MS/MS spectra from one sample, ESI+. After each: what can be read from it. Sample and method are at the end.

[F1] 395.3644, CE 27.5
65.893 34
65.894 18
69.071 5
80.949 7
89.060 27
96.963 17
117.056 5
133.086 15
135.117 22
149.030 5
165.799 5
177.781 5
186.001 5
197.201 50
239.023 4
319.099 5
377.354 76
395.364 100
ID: Tentative composition C24H47N2O2+. A better scan would help confirm this. Estimated probability 0.71. The spectrum may be mixed. Observed at 34.1 min.
Peak formulas, by exact mass: 395.364 precursor | 377.354 C24H45N2O+ | 197.201 C12H25N2+ | 135.117 C10H15+ | 69.071 C5H9+

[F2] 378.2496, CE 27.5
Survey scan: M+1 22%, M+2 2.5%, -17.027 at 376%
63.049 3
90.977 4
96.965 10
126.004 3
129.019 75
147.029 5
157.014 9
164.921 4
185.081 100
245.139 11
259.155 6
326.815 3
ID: Likely Tributyl citrate, CCCCOC(=O)CC(O)(CC(=O)OCCCC)C(=O)OCCCC (C18H32O7, [M+NH4]+). Class: Carboxylic acids and derivatives. Estimated probability 0.72. Observed at 34.1 min.
Candidates for C18H32O7 [M+NH4]+, with the chance of each: Tributyl citrate, CCCCOC(=O)CC(O)(CC(=O)OCCCC)C(=O)OCCCC 72% | tris(2-methylpropyl) 2-hydroxypropane-1,2,3-tricarboxylate, CC(C)COC(=O)CC(O)(CC(=O)OCC(C)C)C(=O)OCC(C)C 5% | dibutyl 2-(1-butylperoxyethenyl)-2-hydroxybutanedioate, C=C(OOCCCC)C(O)(CC(=O)OCCCC)C(=O)OCCCC 3% | other 20%
Peak formulas, by exact mass: 259.155 C13H23O5+ | 245.139 C12H21O5+ from *C(O)(CC(=O)OCCCC)C(=O)OCCCC | 185.081 C9H13O4+ | 157.014 C6H5O5+ | 147.029 C5H7O5+ | 129.019 C5H5O4+

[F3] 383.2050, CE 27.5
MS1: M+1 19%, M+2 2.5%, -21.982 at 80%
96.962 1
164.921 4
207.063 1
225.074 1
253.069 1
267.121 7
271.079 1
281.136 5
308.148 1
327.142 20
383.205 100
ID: Likely Tributyl citrate, CCCCOC(=O)CC(O)(CC(=O)OCCCC)C(=O)OCCCC (C18H32O7, [M+Na]+). Class: Carboxylic acids and derivatives. Estimated probability 0.88. Observed at 34.1 min.
Candidates for C18H32O7 [M+Na]+, with the chance of each: Tributyl citrate, CCCCOC(=O)CC(O)(CC(=O)OCCCC)C(=O)OCCCC 88% | tris(2-methylpropyl) 2-hydroxypropane-1,2,3-tricarboxylate, CC(C)COC(=O)CC(O)(CC(=O)OCC(C)C)C(=O)OCC(C)C 6% | other 6%
Peak formulas, by exact mass: 383.205 precursor | 327.142 C14H24NaO7+ | 281.136 C13H22NaO5+ | 271.079 C10H16NaO7+ | 267.121 C12H20NaO5+ | 225.074 C9H14NaO5+ | 207.063 C9H12NaO4+

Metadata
Species: Homo sapiens
Acquired on: Thermo Q Exactive Orbitrap
Preparation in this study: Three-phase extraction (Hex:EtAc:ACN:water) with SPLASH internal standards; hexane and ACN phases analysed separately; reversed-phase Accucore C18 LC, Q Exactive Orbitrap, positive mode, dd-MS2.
Run details: clinical group: healthy; extract: acetonitrile phase (polar lipids); material: adipose tissue; sample source: Abdominal WAT; chromatography: Reversed phase; Thermo Accucore C18 (150 x 2.1mm,2.6um)
Project: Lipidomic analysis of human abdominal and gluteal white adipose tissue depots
